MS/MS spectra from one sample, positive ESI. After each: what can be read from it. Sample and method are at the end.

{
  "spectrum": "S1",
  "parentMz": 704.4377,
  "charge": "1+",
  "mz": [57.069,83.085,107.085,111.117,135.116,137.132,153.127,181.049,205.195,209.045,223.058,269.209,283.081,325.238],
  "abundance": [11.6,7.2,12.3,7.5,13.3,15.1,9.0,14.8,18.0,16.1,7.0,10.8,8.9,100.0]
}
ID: By mass alone: 137.132 C10H17+, 135.116 C10H15+, 111.117 C8H15+, 107.085 C8H11+, 83.085 C6H11+, 57.069 C4H9+. Tentative formulas, best first: C39H62NO10+ 0.23. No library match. Retention time: 366 s.

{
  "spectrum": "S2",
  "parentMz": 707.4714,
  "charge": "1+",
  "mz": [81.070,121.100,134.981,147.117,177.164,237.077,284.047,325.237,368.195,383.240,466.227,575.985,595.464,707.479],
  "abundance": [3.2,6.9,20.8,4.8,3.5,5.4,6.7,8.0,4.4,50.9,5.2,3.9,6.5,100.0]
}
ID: By mass alone: 147.117 C11H15+, 81.070 C6H9+. Formula: undetermined. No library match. Retention time: 376 s.

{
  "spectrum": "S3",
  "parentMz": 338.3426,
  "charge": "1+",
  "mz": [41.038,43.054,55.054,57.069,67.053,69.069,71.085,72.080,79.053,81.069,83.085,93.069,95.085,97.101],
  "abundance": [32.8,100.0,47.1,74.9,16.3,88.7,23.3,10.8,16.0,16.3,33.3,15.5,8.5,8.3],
  "ion": ["C3H5+","C3H7+","C4H7+","C4H9+","","C5H9+","C5H11+","C4H10N+","C6H7+","C6H9+","C6H11+","C7H9+","C7H11+","C7H13+"]
}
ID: Tentatively the lipid FA 22:1 amide (C22H43NO, [M+H]+). Estimated probability 0.50. Retention time: 365 s.

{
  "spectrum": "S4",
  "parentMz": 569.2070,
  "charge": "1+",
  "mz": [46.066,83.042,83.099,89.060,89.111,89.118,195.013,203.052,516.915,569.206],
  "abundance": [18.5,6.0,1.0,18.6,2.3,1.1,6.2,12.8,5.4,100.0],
  "ion": ["C2H8N+","","","","","","","","","C30H34ClN2O7+ (precursor)"]
}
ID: Tentatively CCC(=O)c1ccc(Cl)cc1-c1cc(=O)n(C(CCOC(C)(C)C)C(=O)Nc2ccc(C(=O)O)cc2)cc1OC (C30H33ClN2O7, [M+H]+). A better scan would help confirm this. Estimated probability 0.66. Retention time: 372 s.
Structure candidates for C30H33ClN2O7 [M+H]+, most likely first: CCC(=O)c1ccc(Cl)cc1-c1cc(=O)n(C(CCOC(C)(C)C)C(=O)Nc2ccc(C(=O)O)cc2)cc1OC: 66%; not listed: 34%

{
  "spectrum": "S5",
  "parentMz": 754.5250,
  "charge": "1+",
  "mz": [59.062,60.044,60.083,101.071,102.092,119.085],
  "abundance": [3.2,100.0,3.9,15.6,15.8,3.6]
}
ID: By mass alone: 102.092 C5H12NO+, 101.071 C4H9N2O+, 60.044 C2H6NO+. Formula: undetermined. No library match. Retention time: 405 s.

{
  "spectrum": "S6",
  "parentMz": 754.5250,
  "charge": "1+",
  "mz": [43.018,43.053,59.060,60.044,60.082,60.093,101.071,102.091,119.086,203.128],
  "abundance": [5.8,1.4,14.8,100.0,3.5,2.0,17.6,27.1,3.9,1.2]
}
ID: By mass alone: 101.071 C4H9N2O+, 60.044 C2H6NO+, 59.060 C2H7N2+, 43.018 C2H3O+. Formula: undetermined. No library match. Retention time: 403 s.

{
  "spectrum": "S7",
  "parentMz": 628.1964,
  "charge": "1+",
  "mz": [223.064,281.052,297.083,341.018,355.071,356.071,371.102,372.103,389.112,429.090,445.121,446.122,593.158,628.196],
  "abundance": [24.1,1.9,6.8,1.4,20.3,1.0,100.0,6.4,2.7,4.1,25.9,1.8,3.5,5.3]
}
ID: Reads as siloxane background ion. Estimated probability 0.95. Retention time: 359 s.

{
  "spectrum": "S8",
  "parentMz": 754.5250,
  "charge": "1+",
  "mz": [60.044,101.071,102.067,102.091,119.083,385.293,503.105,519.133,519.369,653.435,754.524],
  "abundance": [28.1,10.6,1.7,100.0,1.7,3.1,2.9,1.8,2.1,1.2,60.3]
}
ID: By mass alone: 101.071 C4H9N2O+, 60.044 C2H6NO+. Formula: undetermined. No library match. Retention time: 398 s.

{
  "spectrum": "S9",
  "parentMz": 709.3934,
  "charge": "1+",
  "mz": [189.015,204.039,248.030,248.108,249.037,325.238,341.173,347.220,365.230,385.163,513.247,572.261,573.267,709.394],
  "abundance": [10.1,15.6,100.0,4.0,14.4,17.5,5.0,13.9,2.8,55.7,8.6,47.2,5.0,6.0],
  "ion": ["C8H6NaO4+","C9H9NaO4+•","","","C10H10NaO6+","C19H33O4+","","","","","","","","C39H58NaO10+ (precursor)"]
}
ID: Best ion formula, uncertain: C39H58NaO10+. Estimated probability 0.51. Retention time: 363 s.

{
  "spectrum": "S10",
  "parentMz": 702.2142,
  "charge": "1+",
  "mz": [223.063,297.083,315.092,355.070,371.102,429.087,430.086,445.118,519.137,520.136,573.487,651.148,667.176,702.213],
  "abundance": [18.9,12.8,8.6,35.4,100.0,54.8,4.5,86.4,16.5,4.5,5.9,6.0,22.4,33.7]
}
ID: Reads as siloxane background ion. A better scan would help confirm this. Estimated probability 0.93. Retention time: 394 s.

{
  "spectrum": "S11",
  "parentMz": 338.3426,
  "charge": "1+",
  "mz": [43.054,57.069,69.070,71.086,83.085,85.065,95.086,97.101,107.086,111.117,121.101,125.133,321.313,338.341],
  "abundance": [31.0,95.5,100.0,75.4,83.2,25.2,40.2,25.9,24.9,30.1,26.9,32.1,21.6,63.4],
  "ion": ["C3H7+","C4H9+","C5H9+","C5H11+","C6H11+","C5H9O+","C7H11+","C7H13+","C8H11+","C8H15+","C9H13+","C9H17+","C22H41O+","C22H44NO+ (precursor)"]
}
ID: Likely the lipid FA 22:1 amide (C22H43NO, [M+H]+). Estimated probability 0.90. Retention time: 367 s.

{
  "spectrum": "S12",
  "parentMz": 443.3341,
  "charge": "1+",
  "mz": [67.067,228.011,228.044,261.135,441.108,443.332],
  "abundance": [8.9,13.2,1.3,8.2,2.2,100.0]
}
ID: Best ion formula, uncertain: C23H48NaO6+. A better scan would help confirm this. Retention time: 402 s.

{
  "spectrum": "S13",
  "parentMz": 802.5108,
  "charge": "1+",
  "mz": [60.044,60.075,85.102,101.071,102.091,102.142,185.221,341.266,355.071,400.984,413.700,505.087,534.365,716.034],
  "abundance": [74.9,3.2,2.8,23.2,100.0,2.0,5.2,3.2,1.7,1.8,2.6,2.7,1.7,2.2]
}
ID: By mass alone: 101.071 C4H9N2O+, 60.044 C2H6NO+. Formula: undetermined. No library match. Retention time: 387 s.

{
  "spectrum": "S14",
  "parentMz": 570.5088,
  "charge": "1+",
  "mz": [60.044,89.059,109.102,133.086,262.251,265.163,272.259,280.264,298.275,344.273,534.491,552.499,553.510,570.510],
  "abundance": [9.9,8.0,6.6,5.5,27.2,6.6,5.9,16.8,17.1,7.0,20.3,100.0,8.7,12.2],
  "ion": ["C2H6NO+","","","","C18H32N+","","C16H34NO2+","C18H34NO+","C18H36NO2+","","","C34H66NO4+","","C34H68NO5+ (precursor)"]
}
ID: Tentatively the lipid Cer 34:1;O4 (C34H67NO5, [M+H]+). Estimated probability 0.63. Retention time: 403 s.

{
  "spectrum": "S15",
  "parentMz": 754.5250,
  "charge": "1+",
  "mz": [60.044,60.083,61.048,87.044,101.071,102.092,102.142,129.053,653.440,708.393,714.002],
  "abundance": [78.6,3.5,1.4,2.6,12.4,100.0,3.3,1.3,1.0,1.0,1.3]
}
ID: By mass alone: 102.092 C5H12NO+, 101.071 C4H9N2O+, 60.044 C2H6NO+. Formula: undetermined. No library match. Retention time: 405 s.

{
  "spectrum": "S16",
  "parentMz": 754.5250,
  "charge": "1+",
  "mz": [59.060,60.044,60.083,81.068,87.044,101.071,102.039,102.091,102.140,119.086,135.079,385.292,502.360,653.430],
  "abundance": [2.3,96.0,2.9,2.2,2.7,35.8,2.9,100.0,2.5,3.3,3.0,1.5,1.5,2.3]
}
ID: By mass alone: 102.091 C5H12NO+, 101.071 C4H9N2O+, 60.044 C2H6NO+. Formula: undetermined. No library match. Retention time: 398 s.

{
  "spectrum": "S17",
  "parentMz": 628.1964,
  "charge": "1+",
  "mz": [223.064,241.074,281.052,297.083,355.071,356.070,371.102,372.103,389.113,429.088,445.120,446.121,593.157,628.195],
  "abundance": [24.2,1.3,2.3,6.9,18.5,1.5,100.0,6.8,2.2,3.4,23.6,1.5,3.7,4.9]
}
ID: Reads as siloxane background ion. Estimated probability 0.95. Retention time: 361 s.

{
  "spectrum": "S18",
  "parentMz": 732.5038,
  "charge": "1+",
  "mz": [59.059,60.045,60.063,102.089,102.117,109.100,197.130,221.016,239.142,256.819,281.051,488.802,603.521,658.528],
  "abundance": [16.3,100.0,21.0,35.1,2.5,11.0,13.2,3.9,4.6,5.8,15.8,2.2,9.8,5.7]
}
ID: By mass alone: 109.100 C8H13+, 60.045 C2H6NO+. Formula: undetermined. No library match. Retention time: 395 s.

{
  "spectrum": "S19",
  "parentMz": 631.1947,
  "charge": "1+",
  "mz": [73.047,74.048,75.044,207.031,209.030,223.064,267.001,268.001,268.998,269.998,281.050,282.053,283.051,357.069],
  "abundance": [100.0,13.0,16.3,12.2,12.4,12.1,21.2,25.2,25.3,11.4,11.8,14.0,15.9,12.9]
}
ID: Reads as siloxane background ion. Estimated probability 0.95. Retention time: 361 s.

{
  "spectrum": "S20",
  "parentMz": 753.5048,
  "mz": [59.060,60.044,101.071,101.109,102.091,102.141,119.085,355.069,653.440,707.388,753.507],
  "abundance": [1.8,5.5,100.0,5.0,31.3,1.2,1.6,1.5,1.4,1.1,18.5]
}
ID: By mass alone: 102.091 C5H12NO+, 101.071 C4H9N2O+, 60.044 C2H6NO+. Formula: undetermined. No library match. Retention time: 404 s.

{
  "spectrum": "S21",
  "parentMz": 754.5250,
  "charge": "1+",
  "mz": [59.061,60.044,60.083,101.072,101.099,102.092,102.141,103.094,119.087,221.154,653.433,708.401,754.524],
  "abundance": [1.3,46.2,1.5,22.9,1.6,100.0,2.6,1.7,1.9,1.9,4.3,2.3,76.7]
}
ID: By mass alone: 102.092 C5H12NO+, 101.072 C4H9N2O+, 60.044 C2H6NO+. Formula: undetermined. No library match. Retention time: 405 s.

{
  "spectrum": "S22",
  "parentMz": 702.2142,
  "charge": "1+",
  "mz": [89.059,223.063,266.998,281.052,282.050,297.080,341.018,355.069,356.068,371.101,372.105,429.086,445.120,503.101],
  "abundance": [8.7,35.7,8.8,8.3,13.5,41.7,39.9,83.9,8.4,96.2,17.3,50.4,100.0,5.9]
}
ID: Reads as siloxane background ion. Estimated probability 0.95. Retention time: 394 s.

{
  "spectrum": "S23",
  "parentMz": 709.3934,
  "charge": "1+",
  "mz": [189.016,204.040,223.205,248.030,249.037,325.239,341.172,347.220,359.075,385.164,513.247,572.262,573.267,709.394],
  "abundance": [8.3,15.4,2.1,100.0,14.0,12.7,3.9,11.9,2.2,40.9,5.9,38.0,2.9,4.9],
  "ion": ["C8H6NaO4+","C9H9NaO4+•","","","C10H10NaO6+","","","","","","","","","C39H58NaO10+ (precursor)"]
}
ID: Best ion formula, uncertain: C39H58NaO10+. Estimated probability 0.51. Retention time: 365 s.

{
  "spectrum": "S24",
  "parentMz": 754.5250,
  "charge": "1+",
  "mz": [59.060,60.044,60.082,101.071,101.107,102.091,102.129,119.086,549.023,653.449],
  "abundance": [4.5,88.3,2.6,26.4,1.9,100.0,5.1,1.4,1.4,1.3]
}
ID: By mass alone: 101.071 C4H9N2O+, 60.044 C2H6NO+. Formula: undetermined. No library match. Retention time: 402 s.

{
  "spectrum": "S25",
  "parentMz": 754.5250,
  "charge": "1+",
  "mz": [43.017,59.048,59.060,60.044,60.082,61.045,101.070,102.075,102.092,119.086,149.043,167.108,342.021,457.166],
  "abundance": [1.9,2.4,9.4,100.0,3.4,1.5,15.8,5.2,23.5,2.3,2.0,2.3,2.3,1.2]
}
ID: By mass alone: 102.092 C5H12NO+, 101.070 C4H9N2O+, 60.044 C2H6NO+, 59.060 C2H7N2+. Formula: undetermined. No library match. Retention time: 398 s.

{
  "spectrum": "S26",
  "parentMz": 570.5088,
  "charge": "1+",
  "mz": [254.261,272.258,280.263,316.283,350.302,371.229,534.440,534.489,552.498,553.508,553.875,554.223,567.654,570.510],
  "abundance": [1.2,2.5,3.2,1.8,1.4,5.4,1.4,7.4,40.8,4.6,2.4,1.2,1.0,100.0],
  "ion": ["","C16H34NO2+","C18H34NO+","C18H38NO3+","","","","C34H64NO3+","C34H66NO4+","","","","","C34H68NO5+ (precursor)"]
}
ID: Likely formula C34H67NO5 ([M+H]+, ion C34H68NO5+). Likely class: Sphingolipids. Estimated probability 0.88. Retention time: 403 s.

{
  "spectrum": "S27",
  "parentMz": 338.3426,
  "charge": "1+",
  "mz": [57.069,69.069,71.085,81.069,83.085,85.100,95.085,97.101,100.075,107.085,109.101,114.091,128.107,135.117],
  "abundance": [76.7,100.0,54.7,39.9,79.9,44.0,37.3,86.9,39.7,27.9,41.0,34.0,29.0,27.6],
  "ion": ["C4H9+","C5H9+","C5H11+","C6H9+","C6H11+","C6H13+","C7H11+","C7H13+","C5H10NO+","C8H11+","C8H13+","C6H12NO+","C7H14NO+","C10H15+"]
}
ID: Likely formula C22H43NO ([M+H]+, ion C22H44NO+). Estimated probability 0.91. Retention time: 365 s.

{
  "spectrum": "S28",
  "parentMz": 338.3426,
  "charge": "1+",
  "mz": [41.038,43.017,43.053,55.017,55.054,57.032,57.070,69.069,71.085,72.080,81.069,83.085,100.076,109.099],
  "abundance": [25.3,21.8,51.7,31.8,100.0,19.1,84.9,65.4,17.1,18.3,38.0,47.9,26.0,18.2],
  "ion": ["C3H5+","C2H3O+","C3H7+","C3H3O+","C4H7+","","C4H9+","C5H9+","C5H11+","C4H10N+","C6H9+","C6H11+","C5H10NO+",""]
}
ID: Likely formula C22H43NO ([M+H]+, ion C22H44NO+). Likely class: Fatty Acyls. Estimated probability 0.91. Retention time: 368 s.

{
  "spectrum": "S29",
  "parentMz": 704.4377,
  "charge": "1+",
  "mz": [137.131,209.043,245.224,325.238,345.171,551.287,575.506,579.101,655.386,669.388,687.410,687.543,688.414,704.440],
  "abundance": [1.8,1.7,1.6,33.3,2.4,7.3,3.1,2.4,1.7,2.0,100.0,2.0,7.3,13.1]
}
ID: Precursor loses NH3 to 687.410. Tentative formulas, best first: C39H62NO10+ 0.52; C45H58N3O4+ 0.13. The first would be C39H58O10 as [M+NH4]+. Under C39H62NO10+: fragment formulas: 687.410 C39H59O10+, 551.287 C29H43O10+, 325.238 C19H33O4+. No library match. Retention time: 366 s.

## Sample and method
Source: Thapsia garganica
Preparation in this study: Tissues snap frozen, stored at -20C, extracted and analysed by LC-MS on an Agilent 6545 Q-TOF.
Project: Thapsia Chemical Defense
Tags: Thapsia, Chemical defense, Thapsigargin, Nortrilobolide
Accession: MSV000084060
